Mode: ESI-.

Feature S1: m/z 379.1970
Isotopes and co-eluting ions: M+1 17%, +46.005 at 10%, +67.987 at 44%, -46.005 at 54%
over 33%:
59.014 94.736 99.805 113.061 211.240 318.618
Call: The ion is C17H31O9-. Some main peaks are unassigned, so the spectrum may be mixed. Retention time: 1715 s. Energy setting: 30.

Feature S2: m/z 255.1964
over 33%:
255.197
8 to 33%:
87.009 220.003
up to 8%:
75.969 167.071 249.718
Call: Best ion formula, uncertain: C15H27O3-. The spectrum may be mixed. Retention time: 1716 s. Energy setting: 30.

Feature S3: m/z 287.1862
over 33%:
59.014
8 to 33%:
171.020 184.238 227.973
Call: C15H27O5-; most likely C15H28O5 as [M-H]-. No structure assigned. The spectrum may be mixed. Retention time: 1716 s. Energy setting: 30.

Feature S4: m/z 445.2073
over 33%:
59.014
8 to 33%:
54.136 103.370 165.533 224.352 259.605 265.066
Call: Best ion formula, uncertain: C21H33O10-. Another ion of the same compound would help confirm this. Some main peaks are unassigned, so the spectrum may be mixed. The spectrum may be mixed. Retention time: 1716 s. Energy setting: 30.

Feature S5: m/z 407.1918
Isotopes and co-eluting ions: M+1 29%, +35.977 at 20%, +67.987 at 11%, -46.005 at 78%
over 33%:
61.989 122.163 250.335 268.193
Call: Best ion formula, uncertain: C18H31O10-. This scan alone may not settle the call. Some main peaks are unassigned, so the spectrum may be mixed. Retention time: 1717 s. Energy setting: 30.

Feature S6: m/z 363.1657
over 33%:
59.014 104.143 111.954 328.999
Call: The ion is C16H27O9-. This scan alone may not settle the call. Some main peaks are unassigned, so the spectrum may be mixed. The spectrum may be mixed. Retention time: 1717 s. Energy setting: 30.

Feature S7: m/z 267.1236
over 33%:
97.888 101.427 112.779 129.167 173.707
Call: Best ion formula, uncertain: C14H19O5-. Another ion of the same compound would help confirm this. The spectrum may be mixed. Retention time: 1717 s. Energy setting: 30.

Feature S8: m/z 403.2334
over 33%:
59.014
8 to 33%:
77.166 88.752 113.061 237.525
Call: The ion is C20H35O8-. The spectrum may be mixed. Retention time: 1717 s. Energy setting: 30.

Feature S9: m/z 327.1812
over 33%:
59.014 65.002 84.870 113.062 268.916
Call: Best ion formula, uncertain: C17H27O6-. This scan alone may not settle the call. The spectrum may be mixed. Retention time: 1717 s. Energy setting: 30.

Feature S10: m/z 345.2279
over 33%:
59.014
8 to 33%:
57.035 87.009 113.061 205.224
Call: Best ion formula, uncertain: C18H33O6-. The spectrum may be mixed. Retention time: 1717 s. Energy setting: 30.

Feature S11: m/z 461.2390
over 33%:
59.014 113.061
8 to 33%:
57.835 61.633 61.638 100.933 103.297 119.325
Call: Best ion formula, uncertain: C22H37O10-. The spectrum may be mixed. Retention time: 1718 s. Energy setting: 30.

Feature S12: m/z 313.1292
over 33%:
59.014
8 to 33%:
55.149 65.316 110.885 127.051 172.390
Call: Best ion formula, uncertain: C15H21O7-. This scan alone may not settle the call. Some main peaks are unassigned, so the spectrum may be mixed. The spectrum may be mixed. Retention time: 1718 s. Energy setting: 30.

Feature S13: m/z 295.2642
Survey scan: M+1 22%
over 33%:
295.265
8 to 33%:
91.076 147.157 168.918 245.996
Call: The ion is C19H35O2-. This scan alone may not settle the call. Retention time: 1718 s. Energy setting: 30.

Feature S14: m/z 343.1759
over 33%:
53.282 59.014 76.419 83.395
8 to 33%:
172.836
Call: The ion is C17H27O7-. This scan alone may not settle the call. Some main peaks are unassigned, so the spectrum may be mixed. The spectrum may be mixed. Retention time: 1718 s. Energy setting: 30.

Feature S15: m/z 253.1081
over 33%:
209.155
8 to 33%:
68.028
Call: Best ion formula, uncertain: C13H17O5-. This scan alone may not settle the call. The spectrum may be mixed. Retention time: 1718 s. Energy setting: 30.

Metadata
Sample origin: Caenorhabditis elegans
Acquired on: Thermo Orbitrap ID-X Tribrid
Study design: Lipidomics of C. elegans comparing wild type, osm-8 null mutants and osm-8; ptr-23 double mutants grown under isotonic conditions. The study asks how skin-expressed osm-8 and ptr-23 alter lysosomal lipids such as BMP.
Sample: material: whole worms (day 1 adults); method: negative mode lipidomics, C18; genotype: wild type; medium: NGM plates with OP50, 51 mM NaCl; time: day 1 adult
Title: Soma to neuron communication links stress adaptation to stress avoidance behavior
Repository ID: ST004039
